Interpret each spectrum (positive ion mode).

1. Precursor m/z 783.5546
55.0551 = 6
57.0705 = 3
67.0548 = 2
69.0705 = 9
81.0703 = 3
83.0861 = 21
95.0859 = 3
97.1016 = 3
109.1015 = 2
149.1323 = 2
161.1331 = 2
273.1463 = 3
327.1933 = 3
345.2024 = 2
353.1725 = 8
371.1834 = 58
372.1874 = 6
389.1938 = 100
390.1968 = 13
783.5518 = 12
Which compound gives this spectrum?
Low-mass fragments fit 83.0861 C6H11+, 69.0705 C5H9+. RT 618 s.

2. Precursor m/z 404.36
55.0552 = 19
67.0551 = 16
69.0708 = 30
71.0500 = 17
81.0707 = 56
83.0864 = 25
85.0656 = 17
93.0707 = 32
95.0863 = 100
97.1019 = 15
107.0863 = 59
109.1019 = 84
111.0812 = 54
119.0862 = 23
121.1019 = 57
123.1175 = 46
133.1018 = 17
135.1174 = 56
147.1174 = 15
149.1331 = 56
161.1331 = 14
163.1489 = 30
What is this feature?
Best ion formula, uncertain: C27H47O2+. What was isolated is the M+1 isotope of that ion. Estimated probability 0.64. RT 482 s.

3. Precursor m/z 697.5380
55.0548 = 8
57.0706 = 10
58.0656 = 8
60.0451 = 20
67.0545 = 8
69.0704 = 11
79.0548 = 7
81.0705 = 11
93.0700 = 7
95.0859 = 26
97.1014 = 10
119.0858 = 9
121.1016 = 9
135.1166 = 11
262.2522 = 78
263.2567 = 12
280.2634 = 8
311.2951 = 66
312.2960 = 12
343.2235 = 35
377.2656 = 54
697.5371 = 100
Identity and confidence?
Low-mass fragments fit 97.1014 C7H13+, 95.0859 C7H11+, 81.0705 C6H9+, 69.0704 C5H9+, 60.0451 C2H6NO+. RT 616 s.

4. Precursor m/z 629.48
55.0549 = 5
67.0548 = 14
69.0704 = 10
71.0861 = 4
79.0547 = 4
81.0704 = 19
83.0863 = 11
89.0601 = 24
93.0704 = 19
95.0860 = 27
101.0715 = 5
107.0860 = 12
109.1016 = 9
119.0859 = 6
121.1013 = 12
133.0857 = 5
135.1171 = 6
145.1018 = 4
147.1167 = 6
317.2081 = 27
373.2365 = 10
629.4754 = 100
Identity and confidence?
Low-mass fragments fit 95.0860 C7H11+, 93.0704 C7H9+, 89.0601 C4H9O2+, 81.0704 C6H9+, 67.0548 C5H7+. Commonly read as 89.0601 (polyethylene glycol unit), though other structures fit. RT 551 s.

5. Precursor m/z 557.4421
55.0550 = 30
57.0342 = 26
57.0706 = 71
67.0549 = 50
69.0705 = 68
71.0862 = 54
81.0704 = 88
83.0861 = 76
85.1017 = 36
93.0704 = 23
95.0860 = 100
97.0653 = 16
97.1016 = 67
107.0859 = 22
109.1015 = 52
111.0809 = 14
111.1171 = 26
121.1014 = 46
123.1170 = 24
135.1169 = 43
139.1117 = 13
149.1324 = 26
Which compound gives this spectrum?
Low-mass fragments fit 95.0860 C7H11+, 83.0861 C6H11+, 81.0704 C6H9+, 69.0705 C5H9+, 57.0706 C4H9+. RT 476 s.

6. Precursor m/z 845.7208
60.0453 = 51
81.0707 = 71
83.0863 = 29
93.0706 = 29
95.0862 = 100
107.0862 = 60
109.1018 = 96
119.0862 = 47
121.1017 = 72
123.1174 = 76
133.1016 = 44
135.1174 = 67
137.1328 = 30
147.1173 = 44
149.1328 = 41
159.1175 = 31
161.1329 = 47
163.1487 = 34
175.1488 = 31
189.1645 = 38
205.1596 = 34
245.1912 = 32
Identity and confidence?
Low-mass fragments fit 123.1174 C9H15+, 109.1018 C8H13+, 107.0862 C8H11+, 95.0862 C7H11+, 81.0707 C6H9+. RT 486 s.

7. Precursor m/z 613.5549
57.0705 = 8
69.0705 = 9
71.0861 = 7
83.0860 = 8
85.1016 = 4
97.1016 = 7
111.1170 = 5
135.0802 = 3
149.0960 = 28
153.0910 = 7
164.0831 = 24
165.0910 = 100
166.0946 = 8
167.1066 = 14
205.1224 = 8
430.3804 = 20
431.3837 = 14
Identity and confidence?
Low-mass fragments fit 97.1016 C7H13+, 83.0860 C6H11+, 71.0861 C5H11+, 69.0705 C5H9+, 57.0705 C4H9+. RT 640 s.

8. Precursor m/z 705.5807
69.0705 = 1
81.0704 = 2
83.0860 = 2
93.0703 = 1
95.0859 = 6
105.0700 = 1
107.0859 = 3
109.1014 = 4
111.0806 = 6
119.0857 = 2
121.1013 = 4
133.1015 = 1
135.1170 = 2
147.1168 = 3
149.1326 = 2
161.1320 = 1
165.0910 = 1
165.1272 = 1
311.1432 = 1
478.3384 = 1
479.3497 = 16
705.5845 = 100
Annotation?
Low-mass fragments fit 147.1168 C11H15+, 111.0806 C7H11O+, 109.1014 C8H13+, 107.0859 C8H11+, 95.0859 C7H11+. RT 617 s.

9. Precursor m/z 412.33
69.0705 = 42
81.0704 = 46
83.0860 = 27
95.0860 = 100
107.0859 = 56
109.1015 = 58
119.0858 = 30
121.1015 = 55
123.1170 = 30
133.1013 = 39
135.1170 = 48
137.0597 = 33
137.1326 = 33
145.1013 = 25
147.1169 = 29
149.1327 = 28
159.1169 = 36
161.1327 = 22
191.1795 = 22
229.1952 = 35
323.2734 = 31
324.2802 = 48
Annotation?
Best ion formula, uncertain: C28H43O2+. What was isolated is the M+1 isotope of that ion. Estimated probability 0.81. RT 507 s.

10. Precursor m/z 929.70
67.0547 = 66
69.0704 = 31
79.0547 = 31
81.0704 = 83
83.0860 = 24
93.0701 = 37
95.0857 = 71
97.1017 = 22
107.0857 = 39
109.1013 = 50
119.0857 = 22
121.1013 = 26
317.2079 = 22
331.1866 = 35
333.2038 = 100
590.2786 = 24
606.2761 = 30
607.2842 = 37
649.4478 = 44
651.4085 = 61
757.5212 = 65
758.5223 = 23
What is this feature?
Low-mass fragments fit 109.1013 C8H13+, 107.0857 C8H11+, 95.0857 C7H11+, 81.0704 C6H9+, 67.0547 C5H7+. RT 656 s.

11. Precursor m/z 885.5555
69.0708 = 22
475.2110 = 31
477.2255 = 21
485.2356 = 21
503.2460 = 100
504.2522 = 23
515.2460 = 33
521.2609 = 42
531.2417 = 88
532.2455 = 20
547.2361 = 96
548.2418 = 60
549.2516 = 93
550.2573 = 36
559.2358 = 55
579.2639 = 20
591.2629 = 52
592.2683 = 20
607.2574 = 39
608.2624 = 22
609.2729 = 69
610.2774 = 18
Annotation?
Unassigned. RT 504 s.

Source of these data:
Sample origin: Euphorbiaceae
Acquired on: Q-Exactive Plus
Preparation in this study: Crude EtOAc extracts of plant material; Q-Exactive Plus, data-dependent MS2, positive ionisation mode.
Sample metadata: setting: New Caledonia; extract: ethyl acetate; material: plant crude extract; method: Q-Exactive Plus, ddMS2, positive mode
Dataset: New Caledonian Euphorbiaceae part1
MassIVE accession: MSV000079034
